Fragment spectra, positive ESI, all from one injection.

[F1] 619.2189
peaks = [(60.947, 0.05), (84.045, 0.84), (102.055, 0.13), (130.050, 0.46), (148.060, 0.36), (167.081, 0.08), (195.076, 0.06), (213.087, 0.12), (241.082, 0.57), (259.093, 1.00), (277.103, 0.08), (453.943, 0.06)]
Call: Fragments with one fitting formula: 130.050 C5H8NO3+, 102.055 C4H8NO2+, 84.045 C4H6NO+. Possible markers: 84.045 (glutamate or glutamine fragment). No formula scored well. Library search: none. Retention 1.0 min.

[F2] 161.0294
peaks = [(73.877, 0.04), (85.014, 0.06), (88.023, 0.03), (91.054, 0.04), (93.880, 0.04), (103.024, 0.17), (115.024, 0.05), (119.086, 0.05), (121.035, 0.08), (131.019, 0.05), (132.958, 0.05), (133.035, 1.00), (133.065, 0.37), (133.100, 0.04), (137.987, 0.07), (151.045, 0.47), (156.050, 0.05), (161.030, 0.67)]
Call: Precursor loses CO to 133.035. No formula scored well. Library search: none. Retention 1.6 min.

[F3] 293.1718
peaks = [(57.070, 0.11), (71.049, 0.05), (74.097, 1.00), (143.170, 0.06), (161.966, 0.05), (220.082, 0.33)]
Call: Fragments with one fitting formula: 74.097 C4H12N+, 71.049 C4H7O+. Ranked ion formulas (unconfirmed): C13H29N2OS2+ (score 0.29, explains 69%). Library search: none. Retention 3.7 min.

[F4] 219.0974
peaks = [(56.050, 0.02), (69.034, 0.02), (81.034, 0.02), (84.045, 1.00, "C4H6NO+"), (85.029, 0.03), (86.035, 0.03), (90.055, 0.90, "C3H8NO2+"), (97.029, 0.01), (99.045, 0.02), (102.055, 0.06, "C4H8NO2+"), (109.029, 0.01), (110.060, 0.02), (127.039, 0.01), (128.071, 0.05, "C6H10NO2+"), (130.050, 0.35, "C5H8NO3+"), (155.080, 0.03), (156.065, 0.41, "C7H10NO3+"), (173.092, 0.01), (201.087, 0.06, "C8H13N2O4+"), (202.071, 0.21, "C8H12NO5+"), (203.143, 0.02), (219.097, 0.07, "C8H15N2O5+ (precursor)")]
Call: [M+H]+ of C8H14N2O5, probably gamma-glutamyl-beta-alanine, NC(CCC(=O)NCCC(=O)O)C(=O)O. Likely class: Carboxylic acids and derivatives. Retention 1.0 min.
Structure candidates for C8H14N2O5 [M+H]+, most likely first: gamma-glutamyl-beta-alanine, NC(CCC(=O)NCCC(=O)O)C(=O)O 0.76; CC(NC(=O)CCC(N)C(=O)O)C(=O)O 0.04; not listed 0.20

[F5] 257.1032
peaks = [(186.103, 0.59, "C11H12N3+"), (199.008, 0.04), (214.098, 0.33, "C12H12N3O+"), (257.103, 1.00, "C13H13N4O2+ (precursor)")]
Call: Ion C13H13N4O2+, likely [M+H]+ of C13H12N4O2; structure open. Likely class: Pteridines and derivatives. Retention 5.3 min.
Structure candidates for C13H12N4O2 [M+H]+, most likely first: Lumiflavin, Cc1cc2nc3c(O)nc(=O)nc-3n(C)c2cc1C 0.28; not listed 0.72

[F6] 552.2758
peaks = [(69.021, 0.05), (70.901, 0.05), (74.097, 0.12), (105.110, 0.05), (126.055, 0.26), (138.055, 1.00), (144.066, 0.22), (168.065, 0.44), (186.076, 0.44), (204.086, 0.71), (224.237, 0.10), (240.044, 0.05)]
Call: Fragments with one fitting formula: 168.065 C8H10NO3+, 144.066 C6H10NO3+, 138.055 C7H8NO2+, 126.055 C6H8NO2+, 74.097 C4H12N+. No formula scored well. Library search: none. Retention 1.5 min.

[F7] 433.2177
peaks = [(58.010, 0.02), (70.066, 0.06, "C4H8N+"), (71.086, 0.04), (85.101, 0.02), (125.107, 0.07, "C7H13N2+"), (149.023, 0.03), (181.097, 0.02), (219.786, 0.06), (225.159, 0.13, "C12H21N2O2+"), (271.165, 0.98, "C13H23N2O4+"), (387.212, 0.07), (433.218, 1.00, "C19H33N2O9+ (precursor)")]
Call: Ion C19H33N2O9+, likely [M+H]+ of C19H32N2O9; structure open. Retention 1.2 min.

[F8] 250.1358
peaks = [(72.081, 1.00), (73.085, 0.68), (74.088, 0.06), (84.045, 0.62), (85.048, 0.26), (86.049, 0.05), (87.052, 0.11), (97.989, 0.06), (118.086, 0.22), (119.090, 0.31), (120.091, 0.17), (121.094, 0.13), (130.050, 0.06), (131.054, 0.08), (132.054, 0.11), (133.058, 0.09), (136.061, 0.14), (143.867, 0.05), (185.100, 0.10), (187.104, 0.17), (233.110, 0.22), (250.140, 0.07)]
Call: Precursor loses NH3 to 233.110, C5H7NO3 to 121.094. Fragments with one fitting formula: 72.081 C4H10N+. No formula scored well. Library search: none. Retention 1.4 min.

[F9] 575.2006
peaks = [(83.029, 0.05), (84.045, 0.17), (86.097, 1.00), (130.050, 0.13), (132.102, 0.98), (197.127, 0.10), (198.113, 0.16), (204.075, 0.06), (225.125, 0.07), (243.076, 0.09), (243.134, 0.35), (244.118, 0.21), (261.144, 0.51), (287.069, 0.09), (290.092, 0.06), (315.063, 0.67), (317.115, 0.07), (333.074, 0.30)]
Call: Fragments with one fitting formula: 132.102 C6H14NO2+, 130.050 C5H8NO3+, 86.097 C5H12N+, 84.045 C4H6NO+. Possible markers: 86.097 (leucine or isoleucine immonium), 84.045 (glutamate or glutamine fragment). No formula scored well. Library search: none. Retention 2.1 min.

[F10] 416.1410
peaks = [(54.906, 0.05), (85.029, 0.07, "C4H5O2+"), (109.908, 0.05), (119.969, 0.05), (168.077, 0.10, "C7H10N3O2+"), (180.052, 1.00, "C6H6N5O2+"), (193.071, 0.24), (236.077, 0.17), (254.088, 0.91, "C9H12N5O4+")]
Call: Best ion formula, uncertain: C15H22N5O9+. Retention 1.2 min.
Structure candidates for C15H21N5O9 [M+H]+, most likely first: Nc1nc2ncc(C(O)C(O)COC3OC(CO)C(O)C(O)C3O)nc2c(=O)[nH]1 0.16; not listed 0.84

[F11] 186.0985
peaks = [(57.045, 0.24, "C2H5N2+"), (60.056, 1.00), (69.045, 0.02), (84.032, 0.03), (84.045, 0.08, "C4H6NO+"), (84.056, 0.02), (89.071, 0.93, "C3H9N2O+"), (96.044, 0.03), (98.035, 0.22, "C3H4N3O+"), (98.060, 0.02), (99.056, 0.63, "C4H7N2O+"), (112.051, 0.45, "C4H6N3O+"), (126.055, 0.04), (127.050, 0.16, "C5H7N2O2+"), (137.046, 0.02), (138.055, 0.17), (140.070, 0.03), (140.106, 0.02), (144.077, 0.69, "C5H10N3O2+"), (154.073, 0.02), (169.073, 0.13, "C6H9N4O2+"), (186.098, 0.23, "C6H12N5O2+ (precursor)")]
Call: Ion C6H12N5O2+, likely [M+H]+ of C6H11N5O2; structure open. Retention 1.2 min.

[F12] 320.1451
peaks = [(82.065, 0.11, "C5H8N+"), (84.045, 0.18, "C4H6NO+"), (84.081, 0.04, "C5H10N+"), (85.029, 0.02), (98.072, 0.02), (102.055, 0.02), (128.071, 1.00, "C6H10NO2+"), (130.050, 0.06, "C5H8NO3+"), (140.082, 0.11, "C6H10N3O+"), (145.097, 0.04), (156.066, 0.01), (158.093, 0.03), (158.117, 0.01), (165.103, 0.01), (173.092, 0.15, "C7H13N2O3+"), (174.076, 0.05, "C7H12NO4+"), (191.103, 0.27, "C7H15N2O4+"), (193.097, 0.05, "C10H13N2O2+"), (211.108, 0.01), (239.103, 0.05, "C11H15N2O4+"), (257.113, 0.02), (302.134, 0.03)]
Call: [M+H]+ of C12H21N3O7; best candidate, uncertain: gamma-glutamyl-meso-diaminopimelic acid, NC(CCCC(NC(=O)CCC(N)C(=O)O)C(=O)O)C(=O)O. Likely class: Carboxylic acids and derivatives. Retention 1.0 min.
Structure candidates for C12H21N3O7 [M+H]+, most likely first: gamma-glutamyl-meso-diaminopimelic acid, NC(CCCC(NC(=O)CCC(N)C(=O)O)C(=O)O)C(=O)O 0.66; NC(CCCC(N)C(=O)OC(=O)C(N)CCC(=O)O)C(=O)O 0.04; not listed 0.30

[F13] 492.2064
peaks = [(74.097, 0.12, "C4H12N+"), (162.951, 0.06), (183.109, 0.06, "C4H15N4O4+"), (280.090, 0.12, "C7H14N5O7+"), (306.105, 0.09, "C9H16N5O7+"), (324.116, 0.16, "C9H18N5O8+"), (377.143, 0.29, "C15H22N4NaO6+"), (392.883, 0.05), (421.169, 0.36, "C17H26N4NaO7+"), (448.177, 0.12), (492.205, 1.00, "C20H31N5NaO8+ (precursor)")]
Call: Ion C20H31N5NaO8+, likely [M+Na]+ of C20H31N5O8; structure open. Likely class: Polypeptides. Another ion of the same compound would help confirm this. Retention 1.9 min.

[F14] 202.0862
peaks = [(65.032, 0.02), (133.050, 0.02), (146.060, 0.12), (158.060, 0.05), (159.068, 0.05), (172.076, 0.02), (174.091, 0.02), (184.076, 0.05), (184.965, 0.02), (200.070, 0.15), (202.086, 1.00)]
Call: Precursor loses H2O to 184.076, CO to 174.091, CH2O to 172.076. Fragments with one fitting formula: 172.076 C11H10NO+, 158.060 C10H8NO+, 133.050 C5H9O4+. No formula scored well. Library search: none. Retention 1.7 min.

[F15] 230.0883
peaks = [(57.045, 0.27, "C2H5N2+"), (60.056, 1.00), (70.066, 0.05, "C4H8N+"), (72.081, 0.07, "C4H10N+"), (73.085, 0.04), (86.035, 0.12), (89.071, 0.95, "C3H9N2O+"), (98.035, 0.24, "C3H4N3O+"), (99.056, 0.30, "C4H7N2O+"), (100.076, 0.28, "C5H10NO+"), (110.061, 0.04), (127.051, 0.17, "C5H7N2O2+"), (138.055, 0.34), (140.070, 0.07), (155.983, 0.07), (156.065, 0.32), (166.050, 0.07), (169.998, 0.05), (184.060, 0.33, "C6H8N4O3+•"), (200.009, 0.13), (212.009, 0.04), (224.247, 0.05)]
Call: Best ion formula, uncertain: C7H12N5O4+. Another ion of the same compound would help confirm this. Retention 1.2 min.

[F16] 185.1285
peaks = [(57.070, 0.01), (74.097, 0.13, "C4H12N+"), (98.060, 0.09, "C5H8NO+"), (100.076, 0.06, "C5H10NO+"), (122.911, 0.01), (125.107, 0.17, "C7H13N2+"), (126.091, 1.00, "C7H12NO+"), (142.061, 0.01), (143.118, 0.13, "C7H15N2O+"), (154.938, 0.01), (164.985, 0.02), (166.985, 0.02), (185.129, 0.11, "C9H17N2O2+ (precursor)")]
Call: [M+H]+ of C9H16N2O2, probably N-[3-(2-oxopyrrolidin-1-yl)propyl]acetamide, CC(=O)NCCCN1CCCC1=O. Likely class: Pyrrolidines. Retention 1.9 min.
Structure candidates for C9H16N2O2 [M+H]+, most likely first: N-[3-(2-oxopyrrolidin-1-yl)propyl]acetamide, CC(=O)NCCCN1CCCC1=O 0.75; not listed 0.25

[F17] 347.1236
peaks = [(70.066, 0.11, "C4H8N+"), (92.050, 0.10, "C6H6N+"), (138.055, 0.28, "C7H8NO2+"), (164.070, 0.15), (166.050, 0.26, "C8H8NO3+"), (182.081, 0.19, "C9H12NO3+"), (198.091, 0.13), (226.087, 0.51, "C14H12NO2+"), (240.101, 0.11), (241.097, 0.54, "C14H13N2O2+"), (256.096, 0.13), (268.097, 0.31, "C16H14NO3+"), (269.092, 0.22, "C15H13N2O3+"), (283.108, 0.18, "C16H15N2O3+"), (284.091, 0.10), (286.107, 0.18, "C16H16NO4+"), (287.103, 0.55, "C15H15N2O4+"), (301.119, 0.39, "C16H17N2O4+"), (311.102, 0.12), (319.128, 0.18), (329.112, 0.10), (347.123, 1.00, "C17H19N2O6+ (precursor)")]
Call: Ion C17H19N2O6+, likely [M+H]+ of C17H18N2O6; structure open. Retention 4.9 min.

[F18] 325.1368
peaks = [(90.016, 0.06), (106.901, 0.06), (194.042, 0.17, "C7H9NNaO4+"), (212.053, 1.00, "C7H11NNaO5+"), (224.252, 0.08), (325.136, 0.80, "C13H22N2NaO6+ (precursor)")]
Call: Ion C13H22N2NaO6+, likely [M+Na]+ of C13H22N2O6; structure open. Likely class: Carboxylic acids and derivatives. This scan alone may not settle the call. Retention 4.5 min.

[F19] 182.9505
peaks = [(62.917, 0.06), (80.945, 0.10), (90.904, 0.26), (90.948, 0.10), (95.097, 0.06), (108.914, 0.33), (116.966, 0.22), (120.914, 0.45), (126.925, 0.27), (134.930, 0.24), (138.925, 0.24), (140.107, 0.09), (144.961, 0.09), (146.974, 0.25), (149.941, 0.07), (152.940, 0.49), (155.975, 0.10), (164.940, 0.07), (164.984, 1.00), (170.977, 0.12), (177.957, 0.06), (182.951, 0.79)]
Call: Likely inorganic or metal-containing ion. Retention 0.8 min.

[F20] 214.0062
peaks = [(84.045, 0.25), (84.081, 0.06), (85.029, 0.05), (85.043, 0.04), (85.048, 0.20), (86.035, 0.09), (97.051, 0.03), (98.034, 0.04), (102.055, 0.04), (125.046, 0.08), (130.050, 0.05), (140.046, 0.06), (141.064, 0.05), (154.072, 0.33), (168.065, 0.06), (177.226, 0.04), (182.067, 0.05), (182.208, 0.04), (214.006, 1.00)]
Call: No formula scored well. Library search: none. Retention 0.9 min.

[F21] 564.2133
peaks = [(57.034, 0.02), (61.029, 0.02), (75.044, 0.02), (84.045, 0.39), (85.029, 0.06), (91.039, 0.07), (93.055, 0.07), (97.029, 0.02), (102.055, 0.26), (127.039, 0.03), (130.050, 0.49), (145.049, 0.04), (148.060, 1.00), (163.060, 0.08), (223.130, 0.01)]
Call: Fragments with one fitting formula: 148.060 C5H10NO4+, 130.050 C5H8NO3+, 102.055 C4H8NO2+, 93.055 C3H9O3+, 91.039 C3H7O3+, 84.045 C4H6NO+. Possible markers: 84.045 (glutamate or glutamine fragment). No formula scored well. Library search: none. Retention 1.0 min.

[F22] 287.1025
peaks = [(96.045, 0.24, "C5H6NO+"), (107.014, 0.05), (126.948, 0.06), (130.065, 0.60, "C9H8N+"), (132.045, 0.22, "C8H6NO+"), (158.060, 1.00, "C10H8NO+"), (213.103, 0.08, "C13H13N2O+"), (223.087, 0.09, "C14H11N2O+"), (224.252, 0.06), (241.096, 0.39), (255.222, 0.06), (270.977, 0.14)]
Call: Ion C15H15N2O4+, likely [M+H]+ of C15H14N2O4; structure open. Retention 4.1 min.

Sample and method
Source: Synechococcus elongatus
Acquired on: Q Exactive HF
Preparation in this study: Cells extracted with 20% or 80% methanol; analysed by LC-MS/MS on a Q Exactive HF.
Run details: extract: 80% methanol; genotype: wild type; strain: PCC 7942
Data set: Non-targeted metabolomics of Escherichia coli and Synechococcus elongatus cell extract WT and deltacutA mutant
Keywords: CutA, PII-like
MassIVE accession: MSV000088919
